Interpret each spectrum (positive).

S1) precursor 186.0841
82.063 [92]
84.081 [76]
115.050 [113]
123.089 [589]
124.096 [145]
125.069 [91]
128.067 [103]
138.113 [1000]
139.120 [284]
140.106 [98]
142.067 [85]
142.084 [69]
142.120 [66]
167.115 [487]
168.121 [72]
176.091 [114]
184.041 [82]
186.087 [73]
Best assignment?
No confident formula. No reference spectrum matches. Elutes at 18 s.

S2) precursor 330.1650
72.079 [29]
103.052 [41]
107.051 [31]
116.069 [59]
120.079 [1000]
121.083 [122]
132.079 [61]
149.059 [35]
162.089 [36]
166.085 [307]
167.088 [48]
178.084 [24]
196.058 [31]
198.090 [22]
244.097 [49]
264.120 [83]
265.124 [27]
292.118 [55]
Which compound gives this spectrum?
Best ion formula, uncertain: C14H24N3O6+. Elutes at 28 s.
Peak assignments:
166.085 C9H12NO2+ (loss of C5H12N2O4)
132.079 C9H10N+ (loss of C5H14N2O6)
120.079 C8H10N+
116.069 C5H10NO2+
103.052 C8H7+

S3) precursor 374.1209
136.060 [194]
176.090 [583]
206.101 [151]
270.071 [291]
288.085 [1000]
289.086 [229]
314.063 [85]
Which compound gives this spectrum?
Ranked ion formulas (unconfirmed): C19H20NO7+ 0.64. Assuming C19H20NO7+: peaks explained: 314.063 C16H12NO6+, 288.085 C15H14NO5+, 270.071 C15H12NO4+, 176.090 C7H14NO4+, 136.060 C4H10NO4+. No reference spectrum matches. Elutes at 121 s.

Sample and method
Source: Homo sapiens
Acquired on: maXis
Preparation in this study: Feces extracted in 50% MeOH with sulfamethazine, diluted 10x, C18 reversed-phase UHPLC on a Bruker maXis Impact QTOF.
Method: C18 RP-UHPLC, Bruker maXis Impact
Material: feces
Treatment: no buffer
Clinical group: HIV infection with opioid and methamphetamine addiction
Extract: 50% methanol
Dataset: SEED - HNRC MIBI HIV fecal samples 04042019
Tags: CMI, SEED, HIV, fecal, Human
MassIVE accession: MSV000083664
